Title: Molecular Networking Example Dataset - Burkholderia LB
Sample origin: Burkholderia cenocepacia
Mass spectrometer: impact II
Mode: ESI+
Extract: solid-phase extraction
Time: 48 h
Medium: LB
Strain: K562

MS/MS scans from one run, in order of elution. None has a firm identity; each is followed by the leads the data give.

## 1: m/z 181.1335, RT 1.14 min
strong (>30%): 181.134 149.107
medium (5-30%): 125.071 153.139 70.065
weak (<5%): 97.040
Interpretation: Likely formula C10H16N2O ([M+H]+, ion C10H17N2O+).
Peaks:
- 70.065 C4H8N+
- 97.040 C4H5N2O+ (loss of C6H12)
- 125.071 C6H9N2O+ (loss of C4H8)
- 149.107 C9H13N2+ (loss of CH4O)
- 153.139 C9H17N2+ (loss of CO)
- 181.134 precursor
Chance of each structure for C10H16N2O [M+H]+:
- 1-oxido-2,5-di(propan-2-yl)pyrazin-1-ium, CC(C)c1c[n+]([O-])c(C(C)C)cn1 0.24
- something else 0.76

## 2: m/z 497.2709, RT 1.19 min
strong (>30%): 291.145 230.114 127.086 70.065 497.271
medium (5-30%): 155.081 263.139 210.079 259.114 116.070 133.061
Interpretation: [M+H]+ of C22H36N6O7; a weak lead is CCC(C)C(NC(=O)C1CCCN1C(=O)CN)C(=O)N1CCCC1C(=O)NC(CC(N)=O)C(=O)O or something close to it.
Peaks:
- 70.065 C4H8N+
- 116.070 C5H10NO2+
- 127.086 C6H11N2O+
- 133.061 C4H9N2O3+
- 155.081 C7H11N2O2+
- 230.114 C9H16N3O4+
- 497.271 precursor
Chance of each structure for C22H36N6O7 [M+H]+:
- CCC(C)C(NC(=O)C1CCCN1C(=O)CN)C(=O)N1CCCC1C(=O)NC(CC(N)=O)C(=O)O 0.28
- CC(C)CC(NC(=O)C1CCCN1C(=O)CN)C(=O)N1CCCC1C(=O)NC(CC(N)=O)C(=O)O (in silico) 0.06
- CCC(C)C(NC(=O)CNC(=O)C1CCCN1)C(=O)N1CCCC1C(=O)NC(CC(N)=O)C(=O)O (in silico) 0.04
- something else 0.62

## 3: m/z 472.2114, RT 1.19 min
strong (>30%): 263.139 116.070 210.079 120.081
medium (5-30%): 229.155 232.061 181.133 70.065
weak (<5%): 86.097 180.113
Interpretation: By mass alone: 120.081 C8H10N+, 116.070 C5H10NO2+, 70.065 C4H8N+. Commonly read as 120.081 (phenylalanine immonium), though other structures fit.

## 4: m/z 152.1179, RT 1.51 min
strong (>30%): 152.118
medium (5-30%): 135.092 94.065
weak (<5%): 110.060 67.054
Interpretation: Likely formula C8H13N3 ([M+H]+, ion C8H14N3+).
Peaks:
- 67.054 C5H7+ (loss of C3H7N3)
- 94.065 C6H8N+ (loss of C2H6N2)
- 135.092 C8H11N2+ (loss of NH3)
- 152.118 precursor
Chance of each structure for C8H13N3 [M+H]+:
- (2,4,6-trimethylpyrimidin-5-yl)methanamine, Cc1nc(C)c(CN)c(C)n1 0.05
- (3,5,6-trimethylpyrazin-2-yl)methanamine, Cc1nc(C)c(CN)nc1C 0.04
- (4-ethyl-2-methylpyrimidin-5-yl)methanamine, CCc1nc(C)ncc1CN 0.03
- something else 0.88

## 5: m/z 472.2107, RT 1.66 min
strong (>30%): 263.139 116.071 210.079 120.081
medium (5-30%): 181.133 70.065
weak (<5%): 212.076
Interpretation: By mass alone: 120.081 C8H10N+, 116.071 C5H10NO2+, 70.065 C4H8N+. Commonly read as 120.081 (phenylalanine immonium), though other structures fit.

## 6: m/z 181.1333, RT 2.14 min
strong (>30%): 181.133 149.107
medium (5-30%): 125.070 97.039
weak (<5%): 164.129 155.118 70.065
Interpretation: Likely formula C10H16N2O ([M+H]+, ion C10H17N2O+).
Peaks:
- 70.065 C4H8N+
- 97.039 C4H5N2O+ (loss of C6H12)
- 125.070 C6H9N2O+ (loss of C4H8)
- 149.107 C9H13N2+ (loss of CH4O)
- 155.118 C8H15N2O+ (loss of C2H2)
- 181.133 precursor
Chance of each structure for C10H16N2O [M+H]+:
- 1-oxido-2,5-di(propan-2-yl)pyrazin-1-ium, CC(C)c1c[n+]([O-])c(C(C)C)cn1 0.24
- something else 0.76

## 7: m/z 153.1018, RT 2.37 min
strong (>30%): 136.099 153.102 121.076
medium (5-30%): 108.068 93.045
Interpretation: Likely formula C8H12N2O ([M+H]+, ion C8H13N2O+).
Peaks:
- 93.045 C5H5N2+ (loss of C3H8O)
- 121.076 C7H9N2+ (loss of CH4O)
- 153.102 precursor

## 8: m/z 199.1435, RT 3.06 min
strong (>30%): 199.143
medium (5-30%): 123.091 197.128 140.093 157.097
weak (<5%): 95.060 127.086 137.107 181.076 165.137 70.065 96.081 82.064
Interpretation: Likely formula C10H18N2O2 ([M+H]+, ion C10H19N2O2+).
Peaks:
- 70.065 C4H8N+
- 82.064 C5H8N+
- 95.060 C5H7N2+
- 96.081 C6H10N+
- 123.091 C7H11N2+ (loss of C3H8O2)
- 127.086 C6H11N2O+ (loss of C4H8O)
- 137.107 C8H13N2+ (loss of C2H6O2)
- 157.097 C7H13N2O2+ (loss of C3H6)
- 199.143 precursor
Chance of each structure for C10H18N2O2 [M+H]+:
- Cc1c(C(C)C)n(O)c(C(C)C)[n+]1[O-] 0.06
- CC1CC(=NO)C(C(C)C)CC1=NO 0.04
- something else 0.90

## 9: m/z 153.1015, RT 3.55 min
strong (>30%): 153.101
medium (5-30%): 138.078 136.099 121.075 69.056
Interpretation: Likely formula C8H12N2O ([M+H]+, ion C8H13N2O+).
Peaks:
- 121.075 C7H9N2+ (loss of CH4O)
- 153.101 precursor
Chance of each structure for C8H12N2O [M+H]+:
- 2,5-diethyl-1-oxidopyrazin-1-ium, CCc1c[n+]([O-])c(CC)cn1 0.12
- 3-tert-butyl-1-oxidopyrazin-1-ium, CC(C)(C)c1c[n+]([O-])ccn1 0.08
- Cc1c[n+]([O-])cc(C(C)C)n1 (in silico) 0.03
- something else 0.77

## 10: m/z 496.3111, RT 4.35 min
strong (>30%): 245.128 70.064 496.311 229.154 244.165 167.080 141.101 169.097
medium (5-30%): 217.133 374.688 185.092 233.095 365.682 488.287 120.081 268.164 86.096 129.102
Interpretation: Likely formula C24H41N5O6 ([M+H]+, ion C24H42N5O6+).
Peaks:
- 70.064 C4H8N+
- 86.096 C5H12N+
- 120.081 C8H10N+
- 129.102 C6H13N2O+
- 141.101 C7H13N2O+
- 167.080 C8H11N2O2+
- 169.097 C8H13N2O2+
- 185.092 C8H13N2O3+
- 217.133 C13H17N2O+
- 229.154 C11H21N2O3+
- 233.095 C17H13O+
- 244.165 C11H22N3O3+
- 245.128 C14H17N2O2+
- 268.164 C13H22N3O3+
- 496.311 precursor

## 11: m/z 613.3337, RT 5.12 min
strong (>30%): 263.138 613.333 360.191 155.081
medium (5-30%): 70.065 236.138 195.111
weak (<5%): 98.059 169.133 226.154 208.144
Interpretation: Likely formula C31H44N6O7 ([M+H]+, ion C31H45N6O7+).
Peaks:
- 70.065 C4H8N+
- 98.059 C5H8NO+
- 155.081 C7H11N2O2+
- 169.133 C9H17N2O+
- 195.111 C10H15N2O2+
- 236.138 C12H18N3O2+
- 263.138 C14H19N2O3+
- 613.333 precursor
Chance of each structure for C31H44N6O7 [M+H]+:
- CC(C)C(NC(=O)C1CCCN1C(=O)CN)C(=O)N1CCCC1C(=O)N1CCCC1C(=O)NC(Cc1ccccc1)C(=O)O (in silico) 0.21
- something else 0.79

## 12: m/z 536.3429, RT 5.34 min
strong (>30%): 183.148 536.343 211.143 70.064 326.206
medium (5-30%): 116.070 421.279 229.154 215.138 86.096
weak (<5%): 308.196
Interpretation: [M+H]+ of C27H45N5O6; a weak lead is CCC(C)C(NC(=O)C1CCCN1C(=O)C(CC(C)C)NC(=O)C1CCCN1)C(=O)N1CCCC1C(=O)O or something close to it. Likely class: Polypeptides.
Peaks:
- 70.064 C4H8N+
- 86.096 C5H12N+
- 116.070 C5H10NO2+
- 183.148 C10H19N2O+
- 211.143 C11H19N2O2+
- 215.138 C10H19N2O3+
- 229.154 C11H21N2O3+
- 308.196 C16H26N3O3+
- 421.279 C22H37N4O4+
- 536.343 precursor
Chance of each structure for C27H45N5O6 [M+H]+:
- CCC(C)C(NC(=O)C1CCCN1C(=O)C(CC(C)C)NC(=O)C1CCCN1)C(=O)N1CCCC1C(=O)O 0.41
- CCC(C)C(NC(=O)C1CCCN1)C(=O)N1CCCC1C(=O)NC(CC(C)C)C(=O)N1CCCC1C(=O)O (in silico) 0.03
- something else 0.56

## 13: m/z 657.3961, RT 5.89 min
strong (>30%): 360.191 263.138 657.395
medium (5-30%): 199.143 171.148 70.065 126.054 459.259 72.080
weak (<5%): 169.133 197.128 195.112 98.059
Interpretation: [M+H]+ of C34H52N6O7; probably CC(C)C(N)C(=O)NC(C(=O)NC(C(=O)N1CCCC1C(=O)N1CCCC1C(=O)NC(Cc1ccccc1)C(=O)O)C(C)C)C(C)C or a near isomer.
Peaks:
- 70.065 C4H8N+
- 72.080 C4H10N+
- 126.054 C6H8NO2+
- 169.133 C9H17N2O+
- 171.148 C9H19N2O+
- 195.112 C10H15N2O2+
- 197.128 C10H17N2O2+
- 199.143 C10H19N2O2+
- 263.138 C14H19N2O3+
- 459.259 C24H35N4O5+
- 657.395 precursor
Chance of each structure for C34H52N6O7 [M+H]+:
- CC(C)C(N)C(=O)NC(C(=O)NC(C(=O)N1CCCC1C(=O)N1CCCC1C(=O)NC(Cc1ccccc1)C(=O)O)C(C)C)C(C)C 0.71
- something else 0.29

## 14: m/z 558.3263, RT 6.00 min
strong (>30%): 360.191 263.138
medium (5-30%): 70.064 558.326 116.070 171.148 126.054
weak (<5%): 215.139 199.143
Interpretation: [M+H]+ of C29H43N5O6; probably CC(C)C(N)C(=O)NC(C(=O)N1CCCC1C(=O)N1CCCC1C(=O)NC(Cc1ccccc1)C(=O)O)C(C)C or a near isomer.
Peaks:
- 70.064 C4H8N+
- 116.070 C5H10NO2+
- 126.054 C6H8NO2+
- 171.148 C9H19N2O+
- 215.139 C10H19N2O3+
- 263.138 C14H19N2O3+
- 360.191 C19H26N3O4+
- 558.326 precursor
Chance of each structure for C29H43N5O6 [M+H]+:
- CC(C)C(N)C(=O)NC(C(=O)N1CCCC1C(=O)N1CCCC1C(=O)NC(Cc1ccccc1)C(=O)O)C(C)C 0.74
- something else 0.26

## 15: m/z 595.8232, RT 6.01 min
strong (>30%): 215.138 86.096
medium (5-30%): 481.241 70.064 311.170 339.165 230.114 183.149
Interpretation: By mass alone: 86.096 C5H12N+, 70.064 C4H8N+. Commonly read as 86.096 (leucine or isoleucine immonium), 70.064 (proline immonium), though other structures fit.
